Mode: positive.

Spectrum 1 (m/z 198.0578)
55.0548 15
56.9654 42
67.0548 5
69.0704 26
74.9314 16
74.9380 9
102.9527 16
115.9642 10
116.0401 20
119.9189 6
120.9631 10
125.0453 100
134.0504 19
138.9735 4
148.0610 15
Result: Low-mass fragments fit 69.0704 C5H9+, 55.0548 C4H7+. Retention time: 11.2 min.

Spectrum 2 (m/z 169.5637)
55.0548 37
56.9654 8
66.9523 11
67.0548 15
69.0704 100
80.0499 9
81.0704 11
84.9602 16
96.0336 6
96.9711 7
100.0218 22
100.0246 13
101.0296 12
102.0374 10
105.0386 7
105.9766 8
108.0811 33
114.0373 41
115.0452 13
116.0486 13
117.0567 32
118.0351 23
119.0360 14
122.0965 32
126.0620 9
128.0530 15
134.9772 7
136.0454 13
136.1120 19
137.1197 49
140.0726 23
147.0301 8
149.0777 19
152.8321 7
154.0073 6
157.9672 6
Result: Unknown. Retention time: 11.2 min.

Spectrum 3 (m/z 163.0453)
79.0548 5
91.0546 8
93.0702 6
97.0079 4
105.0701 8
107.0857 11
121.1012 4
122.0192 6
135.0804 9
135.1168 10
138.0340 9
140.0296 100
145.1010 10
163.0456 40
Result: Low-mass fragments fit 91.0546 C7H7+. Retention time: 11.3 min.

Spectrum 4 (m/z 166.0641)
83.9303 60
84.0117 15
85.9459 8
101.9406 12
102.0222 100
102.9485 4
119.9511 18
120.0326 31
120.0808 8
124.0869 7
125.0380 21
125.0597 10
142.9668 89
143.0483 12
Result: Unassigned. Retention time: 11.3 min.

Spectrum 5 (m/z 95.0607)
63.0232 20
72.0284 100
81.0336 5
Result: Low-mass fragments fit 63.0232 C5H3+. Retention time: 11.4 min.

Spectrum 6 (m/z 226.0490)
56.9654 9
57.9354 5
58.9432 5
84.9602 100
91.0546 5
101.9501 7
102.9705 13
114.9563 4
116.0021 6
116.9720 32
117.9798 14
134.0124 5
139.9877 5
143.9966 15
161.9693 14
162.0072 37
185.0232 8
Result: Reads as inorganic or metal-containing ion. Confidence 0.80. Retention time: 11.7 min.

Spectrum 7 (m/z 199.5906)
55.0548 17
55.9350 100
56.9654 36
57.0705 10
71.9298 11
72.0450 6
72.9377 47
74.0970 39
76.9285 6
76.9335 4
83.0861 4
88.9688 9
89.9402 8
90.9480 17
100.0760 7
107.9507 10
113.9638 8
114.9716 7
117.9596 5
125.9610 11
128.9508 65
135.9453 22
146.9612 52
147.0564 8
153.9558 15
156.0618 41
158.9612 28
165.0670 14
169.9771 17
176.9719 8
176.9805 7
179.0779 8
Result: Reads as inorganic or metal-containing ion. Confidence 0.80. Retention time: 11.8 min.

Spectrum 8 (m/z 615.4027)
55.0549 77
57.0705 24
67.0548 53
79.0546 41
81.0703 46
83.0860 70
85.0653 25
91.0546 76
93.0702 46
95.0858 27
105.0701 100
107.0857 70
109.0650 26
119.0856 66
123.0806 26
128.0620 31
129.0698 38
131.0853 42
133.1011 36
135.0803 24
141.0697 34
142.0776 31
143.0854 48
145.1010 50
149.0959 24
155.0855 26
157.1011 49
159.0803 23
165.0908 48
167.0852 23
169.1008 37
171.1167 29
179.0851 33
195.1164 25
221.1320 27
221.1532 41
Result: Best ion formula, uncertain: C40H55O5+. Confidence 0.63. Retention time: 11.9 min.
Peaks: 221.1532 C14H21O2+ | 221.1320 C17H17+ | 195.1164 C15H15+ | 179.0851 C14H11+ | 171.1167 C13H15+ | 169.1008 C13H13+ | 167.0852 C13H11+ | 165.0908 C10H13O2+ | 159.0803 C11H11O+ | 157.1011 C12H13+ | 155.0855 C12H11+ | 149.0959 C10H13O+ | 145.1010 C11H13+ | 143.0854 C11H11+ | 142.0776 C11H10+• | 141.0697 C11H9+ | 135.0803 C9H11O+ | 133.1011 C10H13+ | 131.0853 C10H11+ | 129.0698 C10H9+ | 128.0620 C10H8+• | 123.0806 C8H11O+ | 119.0856 C9H11+ | 109.0650 C7H9O+ | 107.0857 C8H11+ | 105.0701 C8H9+ | 95.0858 C7H11+ | 93.0702 C7H9+ | 91.0546 C7H7+ | 85.0653 C5H9O+ | 83.0860 C6H11+ | 81.0703 C6H9+ | 79.0546 C6H7+ | 67.0548 C5H7+ | 57.0705 C4H9+ | 55.0549 C4H7+

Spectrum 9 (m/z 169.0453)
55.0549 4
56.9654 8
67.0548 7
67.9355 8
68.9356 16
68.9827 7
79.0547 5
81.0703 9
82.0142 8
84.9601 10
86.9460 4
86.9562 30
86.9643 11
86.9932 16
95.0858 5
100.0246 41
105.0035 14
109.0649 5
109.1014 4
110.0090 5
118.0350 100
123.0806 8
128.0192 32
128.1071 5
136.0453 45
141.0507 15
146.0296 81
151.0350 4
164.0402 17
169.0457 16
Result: Losses from the precursor: CO to 141.0507. Low-mass fragments fit 81.0703 C6H9+, 67.0548 C5H7+. Retention time: 11.9 min.

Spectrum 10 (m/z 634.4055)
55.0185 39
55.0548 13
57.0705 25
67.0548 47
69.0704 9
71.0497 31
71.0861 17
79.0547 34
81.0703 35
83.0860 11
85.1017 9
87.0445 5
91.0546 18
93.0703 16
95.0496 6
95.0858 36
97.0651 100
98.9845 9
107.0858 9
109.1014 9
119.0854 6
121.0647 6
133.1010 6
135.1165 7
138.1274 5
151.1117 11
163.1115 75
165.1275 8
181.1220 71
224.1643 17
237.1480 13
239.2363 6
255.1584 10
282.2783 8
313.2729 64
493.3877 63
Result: Best ion formula, uncertain: C32H61NO9P+. Retention time: 12.1 min.
Peaks: 493.3877 C30H53O5+ (C2H8NO4P lost) | 237.1480 C14H21O3+ | 224.1643 C13H22NO2+ | 181.1220 C11H17O2+ | 165.1275 C11H17O+ | 163.1115 C11H15O+ | 151.1117 C10H15O+ | 138.1274 C9H16N+ | 135.1165 C10H15+ | 133.1010 C10H13+ | 121.0647 C8H9O+ | 119.0854 C9H11+ | 109.1014 C8H13+ | 107.0858 C8H11+ | 98.9845 H4O4P+ | 97.0651 C6H9O+ | 95.0858 C7H11+ | 95.0496 C6H7O+ | 93.0703 C7H9+ | 91.0546 C7H7+ | 87.0445 C4H7O2+ | 85.1017 C6H13+ | 83.0860 C6H11+ | 81.0703 C6H9+ | 79.0547 C6H7+ | 71.0861 C5H11+ | 71.0497 C4H7O+ | 69.0704 C5H9+ | 67.0548 C5H7+ | 57.0705 C4H9+ | 55.0548 C4H7+ | 55.0185 C3H3O+

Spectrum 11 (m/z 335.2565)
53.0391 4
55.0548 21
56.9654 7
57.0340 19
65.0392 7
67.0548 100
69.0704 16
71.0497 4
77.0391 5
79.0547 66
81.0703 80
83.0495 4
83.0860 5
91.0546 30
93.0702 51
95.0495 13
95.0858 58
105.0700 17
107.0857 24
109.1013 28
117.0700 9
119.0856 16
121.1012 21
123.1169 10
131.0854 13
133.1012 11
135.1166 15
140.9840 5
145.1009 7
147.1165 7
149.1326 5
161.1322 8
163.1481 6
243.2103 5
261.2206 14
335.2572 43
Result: Tentatively the lipid MG 18:3 (C21H36O4, [M+H-H2O]+). Confidence 0.60. Retention time: 12.3 min.
Peaks: 335.2572 C21H35O3+ (precursor) | 243.2103 C18H27+ (C3H8O3 lost) | 163.1481 C12H19+ (C9H16O3 lost) | 161.1322 C12H17+ (C9H18O3 lost) | 149.1326 C11H17+ (C10H18O3 lost) | 147.1165 C11H15+ (C10H20O3 lost) | 145.1009 C11H13+ (C10H22O3 lost) | 135.1166 C10H15+ | 133.1012 C10H13+ | 131.0854 C10H11+ | 123.1169 C9H15+ | 121.1012 C9H13+ | 119.0856 C9H11+ | 117.0700 C9H9+ | 109.1013 C8H13+ | 107.0857 C8H11+ | 105.0700 C8H9+ | 95.0858 C7H11+ | 95.0495 C6H7O+ | 93.0702 C7H9+ | 91.0546 C7H7+ | 83.0860 C6H11+ | 83.0495 C5H7O+ | 81.0703 C6H9+ | 79.0547 C6H7+ | 77.0391 C6H5+ | 71.0497 C4H7O+ | 69.0704 C5H9+ | 67.0548 C5H7+ | 65.0392 C5H5+ | 57.0340 C3H5O+ | 55.0548 C4H7+ | 53.0391 C4H5+

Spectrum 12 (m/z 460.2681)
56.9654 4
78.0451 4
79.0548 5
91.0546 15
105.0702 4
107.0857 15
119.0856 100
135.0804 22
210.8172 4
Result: Formula candidates: C26H38NO6+ (score 0.69, explains 63%). Under C26H38NO6+: fragments: 135.0804 C9H11O+, 119.0856 C9H11+, 107.0857 C8H11+, 105.0702 C8H9+, 91.0546 C7H7+, 79.0548 C6H7+. Retention time: 12.6 min.

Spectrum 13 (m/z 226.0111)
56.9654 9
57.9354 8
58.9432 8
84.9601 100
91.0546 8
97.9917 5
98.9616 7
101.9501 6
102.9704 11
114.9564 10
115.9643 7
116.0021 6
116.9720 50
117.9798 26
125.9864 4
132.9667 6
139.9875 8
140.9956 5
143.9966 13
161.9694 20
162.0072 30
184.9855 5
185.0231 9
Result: Reads as inorganic or metal-containing ion. Confidence 0.80. Retention time: 12.7 min.

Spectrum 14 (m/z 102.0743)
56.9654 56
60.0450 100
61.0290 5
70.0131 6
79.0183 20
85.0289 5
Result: No confident match or formula. Retention time: 12.7 min.

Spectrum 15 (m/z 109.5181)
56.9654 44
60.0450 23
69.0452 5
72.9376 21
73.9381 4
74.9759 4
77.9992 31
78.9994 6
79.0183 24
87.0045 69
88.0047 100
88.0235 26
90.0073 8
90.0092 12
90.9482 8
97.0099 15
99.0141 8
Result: No confident match or formula. Retention time: 12.8 min.

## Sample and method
Organism or sample type: Arabidopsis thaliana
Acquired on: Q Exactive
Study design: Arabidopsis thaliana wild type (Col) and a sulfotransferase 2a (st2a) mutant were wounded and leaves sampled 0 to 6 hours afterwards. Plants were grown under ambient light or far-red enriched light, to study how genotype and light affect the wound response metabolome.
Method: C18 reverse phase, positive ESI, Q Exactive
Setting: far-red enriched light
Treatment: wounding
Genotype: wild type (Col)
Extract: methanol-water (1:1)
Time: 1 h after wounding
Material: leaves
Data set: Athaliana WT mutant 0-6h positive mode
